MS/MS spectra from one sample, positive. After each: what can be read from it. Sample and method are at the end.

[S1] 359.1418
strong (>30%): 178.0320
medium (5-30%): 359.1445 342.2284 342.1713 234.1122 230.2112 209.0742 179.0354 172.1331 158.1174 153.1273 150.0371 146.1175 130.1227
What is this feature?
Likely formula C19H22N2O3S ([M+H]+, ion C19H23N2O3S+). A better scan would help confirm this. Eluted at 180 s.
Ranked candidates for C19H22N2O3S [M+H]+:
- CNCCN1C(=O)C(O)C(c2ccc(OC)cc2)Sc2ccccc21: 40%
- Deacetyl-O-demethyldiltiazem, CN(C)CCN1C(=O)C(O)C(c2ccc(O)cc2)Sc2ccccc21: 20%
- something else: 40%
Annotated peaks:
- m/z 130.1227 C7H16NO+
- m/z 146.1175 C7H16NO2+
- m/z 150.0371 C8H8NS+
- m/z 153.1273 C10H17O+
- m/z 158.1174 C8H16NO2+
- m/z 172.1331 C9H18NO2+ (loss of C10H5NOS)
- m/z 178.0320 C9H8NOS+ (loss of C10H15NO2)
- m/z 209.0742 C10H13N2OS+ (loss of C9H10O2)
- m/z 234.1122 C13H16NO3+ (loss of C6H7NS)
- m/z 359.1445 C19H23N2O3S+ precursor

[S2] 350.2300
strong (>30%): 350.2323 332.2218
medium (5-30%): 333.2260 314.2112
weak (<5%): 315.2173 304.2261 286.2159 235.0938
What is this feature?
Best ion formula, uncertain: C18H33NNaO4+. Another ion of the same compound would help confirm this. Eluted at 180 s.

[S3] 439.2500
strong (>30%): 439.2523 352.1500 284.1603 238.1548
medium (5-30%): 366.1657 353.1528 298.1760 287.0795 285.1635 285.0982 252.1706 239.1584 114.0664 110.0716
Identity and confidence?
Fragments with one fitting formula: 114.0664 C4H8N3O+, 110.0716 C5H8N3+. Eluted at 179 s.

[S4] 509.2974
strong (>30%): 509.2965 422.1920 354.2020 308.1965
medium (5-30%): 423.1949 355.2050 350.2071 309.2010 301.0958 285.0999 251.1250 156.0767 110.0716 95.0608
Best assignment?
Fragments with one fitting formula: 156.0767 C6H10N3O2+, 110.0716 C5H8N3+, 95.0608 C5H7N2+. Eluted at 178 s.

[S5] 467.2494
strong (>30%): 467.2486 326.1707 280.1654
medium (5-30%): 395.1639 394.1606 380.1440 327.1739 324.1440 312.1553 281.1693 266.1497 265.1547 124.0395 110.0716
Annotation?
Fragments with one fitting formula: 124.0395 C6H6NO2+, 110.0716 C5H8N3+. Eluted at 179 s.

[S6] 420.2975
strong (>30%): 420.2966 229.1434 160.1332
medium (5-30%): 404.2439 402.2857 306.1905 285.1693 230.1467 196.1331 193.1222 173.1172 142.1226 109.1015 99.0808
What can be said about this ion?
Fragments with one fitting formula: 142.1226 C8H16NO+, 109.1015 C8H13+, 99.0808 C6H11O+. Eluted at 180 s.

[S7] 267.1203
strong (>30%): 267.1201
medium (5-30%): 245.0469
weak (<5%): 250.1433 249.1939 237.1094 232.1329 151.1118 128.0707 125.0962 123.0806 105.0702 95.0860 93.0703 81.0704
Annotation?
Composition C12H20NaO5+; not identified further. Another ion of the same compound would help confirm this. Eluted at 178 s.

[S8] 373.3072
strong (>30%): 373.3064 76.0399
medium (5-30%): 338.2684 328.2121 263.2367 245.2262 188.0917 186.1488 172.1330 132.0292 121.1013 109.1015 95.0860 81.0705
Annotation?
Fragments with one fitting formula: 109.1015 C8H13+, 95.0860 C7H11+, 81.0705 C6H9+, 76.0399 C2H6NO2+. Candidate ion formulas, none certain: C20H41N2O4+ (score 0.21, explains 96%). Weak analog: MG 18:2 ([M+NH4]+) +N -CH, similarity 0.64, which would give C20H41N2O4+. Eluted at 177 s.

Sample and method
Source given for the study: Homo sapiens
Instrument: Q Exactive
Preparation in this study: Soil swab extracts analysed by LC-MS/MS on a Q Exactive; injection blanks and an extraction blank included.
Setting: pine forest
Health: post rupture
Time: 18 days since placement
Treatment: corpse decomposition
Material: soil beneath corpse left hip
Title: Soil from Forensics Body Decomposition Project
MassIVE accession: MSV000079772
